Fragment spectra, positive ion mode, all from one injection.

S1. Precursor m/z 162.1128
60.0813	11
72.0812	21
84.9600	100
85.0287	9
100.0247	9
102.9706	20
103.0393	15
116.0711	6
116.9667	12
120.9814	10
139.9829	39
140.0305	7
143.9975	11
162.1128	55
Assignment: Composition C7H16NO3+; not identified further. Much of the strong signal is not assigned to this ion. Retention time: 107 s.

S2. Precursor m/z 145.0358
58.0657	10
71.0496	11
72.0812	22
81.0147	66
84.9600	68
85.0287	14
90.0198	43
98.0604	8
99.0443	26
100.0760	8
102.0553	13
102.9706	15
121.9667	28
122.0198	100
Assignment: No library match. Formula: undetermined. By mass alone: 99.0443 C5H7O2+, 85.0287 C4H5O2+, 71.0496 C4H7O+. Retention time: 110 s.

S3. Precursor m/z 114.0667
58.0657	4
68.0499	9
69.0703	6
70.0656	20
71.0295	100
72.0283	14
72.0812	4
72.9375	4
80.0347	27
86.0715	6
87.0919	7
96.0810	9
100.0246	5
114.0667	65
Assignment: Tentative composition C4H8N3O+. This spectrum alone may not be enough to confirm it. Much of the strong signal is not assigned to this ion. Retention time: 120 s.

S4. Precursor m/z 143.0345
56.9654	10
70.0130	16
79.0182	100	C5H3O+
84.9599	6
88.0233	46
143.0345	5	C6H7O4+ precursor
Assignment: Tentative composition C6H7O4+. A better scan would help confirm this. Estimated probability 0.66. Retention time: 120 s.

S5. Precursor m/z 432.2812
87.0443	4	C4H7O2+
89.0599	100	C4H9O2+ from *CCOCCO
90.0633	4
133.0866	53	C6H13O3+ from *CCOCCOCCO
134.0899	4
177.1128	14	C8H17O4+ from *CCOCCOCCOCCO
415.2552	9	C18H39O10+
Assignment: [M+NH4]+ of C18H38O10, probably Nonaethylene glycol, OCCOCCOCCOCCOCCOCCOCCOCCOCCO. Estimated probability 0.88. Retention time: 124 s.
Candidates for C18H38O10 [M+NH4]+, with the chance of each: Nonaethylene glycol, OCCOCCOCCOCCOCCOCCOCCOCCOCCO: 0.88; none of these: 0.12

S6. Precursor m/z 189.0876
56.0501	15	C3H6N+
58.0657	10	C3H8N+
70.0655	7	C4H8N+
88.9528	13
102.0553	100	C4H8NO2+
116.0710	12	C5H10NO2+
116.9666	8
120.0813	49
139.9828	16
146.0604	8
162.0552	16
166.9879	11
167.9775	21
189.0878	17	C7H13N2O4+ precursor
Assignment: Tentative composition C7H13N2O4+. A better scan would help confirm this. Estimated probability 0.72. Retention time: 136 s.

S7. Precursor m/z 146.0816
58.0657	42	C3H8N+
72.0812	100	C4H10N+
81.0146	41
84.0447	86	C4H6NO+
84.0811	76	C5H10N+
90.0198	31
100.0760	31	C5H10NO+
102.0553	46	C4H8NO2+
116.0711	27	C5H10NO2+
118.0657	44
122.0197	27
123.9650	37
130.0506	77	C5H8NO3+
130.0870	30
Assignment: C6H12NO3+; most likely C6H11NO3 as [M+H]+. No structure assigned. Estimated probability 0.89. Retention time: 139 s.

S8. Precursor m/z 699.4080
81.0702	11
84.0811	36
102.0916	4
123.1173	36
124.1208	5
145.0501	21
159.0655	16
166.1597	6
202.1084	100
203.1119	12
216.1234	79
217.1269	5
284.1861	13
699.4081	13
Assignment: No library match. Formula: undetermined. By mass alone: 166.1597 C11H20N+, 123.1173 C9H15+, 84.0811 C5H10N+, 81.0702 C6H9+. Often a marker: 84.0811 (lysine or pipecolate immonium); isomers are possible. Retention time: 140 s.

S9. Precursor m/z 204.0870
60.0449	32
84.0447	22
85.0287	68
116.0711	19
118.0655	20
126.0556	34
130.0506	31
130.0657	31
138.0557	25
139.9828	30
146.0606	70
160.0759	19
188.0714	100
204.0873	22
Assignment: Composition C8H14NO5+; not identified further. Retention time: 147 s.

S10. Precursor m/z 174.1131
56.0501	12	C3H6N+
58.0657	33	C3H8N+
72.0812	18	C4H10N+
86.0603	23	C4H8NO+
86.0967	52	C5H12N+
88.0218	31
102.0553	54	C4H8NO2+
125.0031	13
130.0328	26
130.0505	67	C5H8NO3+
130.0658	25
132.1024	15	C6H14NO2+
145.0977	100
146.1010	22
Assignment: C8H16NO3+; most likely C8H15NO3 as [M+H]+. No structure assigned. Estimated probability 0.91. Retention time: 164 s.
Candidates for C8H15NO3 [M+H]+, with the chance of each: N-acetyl-l-leucine, CC(=O)NC(CC(C)C)C(=O)O: 0.21; N-Acetyl-allo-isoleucine, CCC(C)C(NC(C)=O)C(=O)O: 0.12; N-acetyl-d-norleucine, CCCCC(NC(C)=O)C(=O)O: 0.04; none of these: 0.63

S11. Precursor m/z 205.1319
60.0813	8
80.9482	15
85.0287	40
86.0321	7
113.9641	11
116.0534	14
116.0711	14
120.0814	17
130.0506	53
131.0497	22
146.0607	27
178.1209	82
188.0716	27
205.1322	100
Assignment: Composition C10H18N2NaO+; not identified further. Another ion of the same compound would help confirm this. Retention time: 169 s.

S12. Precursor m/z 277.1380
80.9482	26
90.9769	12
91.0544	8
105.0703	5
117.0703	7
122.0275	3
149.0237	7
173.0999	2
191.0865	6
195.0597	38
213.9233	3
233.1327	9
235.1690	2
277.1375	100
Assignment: Tentative composition C15H21N2OS+. Retention time: 171 s.

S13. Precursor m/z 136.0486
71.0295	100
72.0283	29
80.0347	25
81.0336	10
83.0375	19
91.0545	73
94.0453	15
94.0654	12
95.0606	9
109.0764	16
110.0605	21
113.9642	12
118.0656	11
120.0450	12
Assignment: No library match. Formula: undetermined. Retention time: 172 s.

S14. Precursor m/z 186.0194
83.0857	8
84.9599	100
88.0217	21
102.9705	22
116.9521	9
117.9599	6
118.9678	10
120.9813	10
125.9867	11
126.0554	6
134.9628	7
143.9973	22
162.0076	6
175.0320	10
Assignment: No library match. Formula: undetermined. Retention time: 179 s.

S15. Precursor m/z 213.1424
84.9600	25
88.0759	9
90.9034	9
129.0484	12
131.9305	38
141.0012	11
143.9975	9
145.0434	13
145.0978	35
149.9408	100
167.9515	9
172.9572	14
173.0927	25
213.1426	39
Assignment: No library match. Formula: undetermined. Retention time: 182 s.

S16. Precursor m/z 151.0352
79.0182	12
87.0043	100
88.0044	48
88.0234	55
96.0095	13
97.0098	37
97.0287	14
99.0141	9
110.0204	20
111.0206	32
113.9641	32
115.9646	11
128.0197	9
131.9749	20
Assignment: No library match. Formula: undetermined. By mass alone: 97.0287 C5H5O2+. Retention time: 194 s.

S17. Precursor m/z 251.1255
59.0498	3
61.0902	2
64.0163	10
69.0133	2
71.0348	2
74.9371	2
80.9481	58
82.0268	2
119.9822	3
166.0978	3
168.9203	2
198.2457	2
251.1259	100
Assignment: Composition C12H20NaO4+; not identified further. Another ion of the same compound would help confirm this. Retention time: 197 s.

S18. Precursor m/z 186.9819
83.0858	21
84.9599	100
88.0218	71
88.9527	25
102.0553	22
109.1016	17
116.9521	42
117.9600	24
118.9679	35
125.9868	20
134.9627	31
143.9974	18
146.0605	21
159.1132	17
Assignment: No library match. Formula: undetermined. Retention time: 200 s.

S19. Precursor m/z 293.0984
58.0657	36	C3H8N+
74.0604	4
84.0811	14	C5H10N+
86.0603	7	C4H8NO+
88.0395	6	C3H6NO2+
102.0553	3
114.0554	8	C5H8NO2+
132.0662	69	C5H10NO3+
133.0696	4
160.0609	100	C6H10NO4+
161.0640	6
168.1024	3
276.1753	38
293.0986	8	C10H17N2O8+ precursor
Assignment: Tentatively EDTA, O=C(O)CN(CCN(CC(=O)O)CC(=O)O)CC(=O)O (C10H16N2O8, [M+H]+). Likely class: Carboxylic acids and derivatives. Estimated probability 0.66. Retention time: 201 s.
Candidates for C10H16N2O8 [M+H]+, with the chance of each: EDTA, O=C(O)CN(CCN(CC(=O)O)CC(=O)O)CC(=O)O: 0.66; none of these: 0.34

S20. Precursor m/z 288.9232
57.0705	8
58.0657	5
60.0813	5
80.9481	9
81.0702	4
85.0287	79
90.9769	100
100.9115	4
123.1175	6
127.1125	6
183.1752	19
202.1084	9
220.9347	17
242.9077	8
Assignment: Reads as inorganic or metal-containing ion. A better scan would help confirm this. Estimated probability 0.63. Retention time: 202 s.

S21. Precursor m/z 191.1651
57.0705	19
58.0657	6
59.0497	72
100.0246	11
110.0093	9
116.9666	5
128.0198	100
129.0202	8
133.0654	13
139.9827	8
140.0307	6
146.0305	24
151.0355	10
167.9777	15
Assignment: C10H23O3+; most likely C10H22O3 as [M+H]+. No structure assigned. Much of the strong signal is not assigned to this ion. Retention time: 203 s.

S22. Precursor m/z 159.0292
57.0341	6	C3H5O+
72.0448	15
72.0812	38
85.0763	6
90.9768	4
102.0552	9
113.0237	11	C5H5O3+
114.0554	6
117.9598	5
118.0867	5
131.0821	29
141.0189	100	C6H5O4+
142.0221	8
159.0294	4	C6H7O5+ precursor
Assignment: C6H7O5+; most likely C6H6O5 as [M+H]+. No structure assigned. Estimated probability 0.87. Retention time: 205 s.
Candidates for C6H6O5 [M+H]+, with the chance of each: O=c1cc(CO)oc(O)c1O (in silico): 0.12; 2-[(2S)-3-hydroxy-5-oxo-2H-furan-2-yl]acetic acid, O=C(O)CC1OC(=O)C=C1O: 0.05; none of these: 0.83

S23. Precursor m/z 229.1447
83.0494	11	C5H7O+
105.0702	16	C8H9+
118.9498	14
121.1018	16	C9H13+
123.1174	15	C9H15+
147.1174	100	C11H15+
153.1279	11	C10H17O+
165.1279	93	C11H17O+
165.9631	23
166.1314	10
193.1234	84	C12H17O2+
194.1266	17
195.1393	10
229.1441	56	C12H21O4+ precursor
Assignment: A weak lead: FA 12:2;O2, C12H20O4, [M+H]+. Estimated probability 0.55. Retention time: 213 s.

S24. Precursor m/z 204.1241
60.0449	17	C2H6NO+
60.0813	16	C3H10N+
72.0812	24	C4H10N+
85.0287	100	C4H5O2+
86.0967	28	C5H12N+
87.0443	55	C4H7O2+
113.9642	17
116.0712	18	C5H10NO2+
126.0555	18	C6H8NO2+
126.1283	36	C8H16N+
130.0506	28	C5H8NO3+
139.9828	28
162.0555	15
204.1240	38	C9H18NO4+ precursor
Assignment: Tentative composition C9H18NO4+. Estimated probability 0.84. Retention time: 214 s.

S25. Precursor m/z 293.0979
58.0657	10	C3H8N+
86.0603	7	C4H8NO+
88.0395	7	C3H6NO2+
91.0544	27	C7H7+
105.0703	18	C8H9+
114.0554	7	C5H8NO2+
117.0704	20	C9H9+
132.0662	62	C5H10NO3+
160.0608	100	C6H10NO4+
161.0641	6
191.0862	9
205.1021	7
233.1330	36
293.0982	9	C10H17N2O8+ precursor
Assignment: Tentatively EDTA, O=C(O)CN(CCN(CC(=O)O)CC(=O)O)CC(=O)O (C10H16N2O8, [M+H]+). Estimated probability 0.50. Retention time: 235 s.
Candidates for C10H16N2O8 [M+H]+, with the chance of each: EDTA, O=C(O)CN(CCN(CC(=O)O)CC(=O)O)CC(=O)O: 0.50; CN(CCN(C)C(C(=O)O)C(=O)O)C(C(=O)O)C(=O)O: 0.07; O=CC(O)N(CCN(CC(=O)O)CC(=O)O)CC(=O)O: 0.04; O=COCN(CCN(COC=O)CC(=O)O)CC(=O)O: 0.03; none of these: 0.36

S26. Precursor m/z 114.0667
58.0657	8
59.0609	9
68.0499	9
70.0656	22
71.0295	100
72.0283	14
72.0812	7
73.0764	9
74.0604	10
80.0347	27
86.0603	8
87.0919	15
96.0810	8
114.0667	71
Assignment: Tentative composition C4H8N3O+. This spectrum alone may not be enough to confirm it. Much of the strong signal is not assigned to this ion. Retention time: 238 s.

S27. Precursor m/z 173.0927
56.0501	7	C3H6N+
58.0657	32	C3H8N+
86.0967	33	C5H12N+
99.0919	8	C5H11N2+
102.0553	45	C4H8NO2+
116.1074	11
122.0197	13
130.0505	7	C5H8NO3+
130.1597	9
132.1025	9
145.0977	100	C6H13N2O2+
149.9408	10
150.0146	21
173.0927	20	C7H13N2O3+ precursor
Assignment: C7H13N2O3+; most likely C7H12N2O3 as [M+H]+. No structure assigned. Estimated probability 0.82. Retention time: 244 s.
Candidates for C7H12N2O3 [M+H]+, with the chance of each: 2-(4-methyl-2-oxopiperazin-1-yl)acetic acid, CN1CCN(CC(=O)O)C(=O)C1: 0.09; 1,4-dimethyl-5-oxopiperazine-2-carboxylic acid, CN1CC(C(=O)O)N(C)CC1=O: 0.04; none of these: 0.87

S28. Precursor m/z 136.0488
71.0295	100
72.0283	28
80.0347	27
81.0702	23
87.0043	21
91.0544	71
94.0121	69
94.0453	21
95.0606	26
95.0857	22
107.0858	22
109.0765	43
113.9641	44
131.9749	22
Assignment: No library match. Formula: undetermined. By mass alone: 81.0702 C6H9+. Retention time: 254 s.

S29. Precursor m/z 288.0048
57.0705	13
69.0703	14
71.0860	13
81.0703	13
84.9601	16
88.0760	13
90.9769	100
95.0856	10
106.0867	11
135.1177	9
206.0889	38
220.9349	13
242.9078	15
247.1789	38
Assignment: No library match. Formula: undetermined. By mass alone: 81.0703 C6H9+, 71.0860 C5H11+, 69.0703 C5H9+, 57.0705 C4H9+. Retention time: 254 s.

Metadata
Sample origin: Mus musculus
Mass spectrometer: Q Exactive
Study design: Mice were raised for 10 weeks under normal oxygen or intermittent hypoxia. Blood plasma was profiled by untargeted LC-MS to look for metabolic differences.
Preparation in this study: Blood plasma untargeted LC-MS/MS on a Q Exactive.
Time: 10 weeks
Material: blood plasma
Project: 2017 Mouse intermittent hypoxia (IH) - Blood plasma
Keywords: intermittent hypoxia, Blood plasma
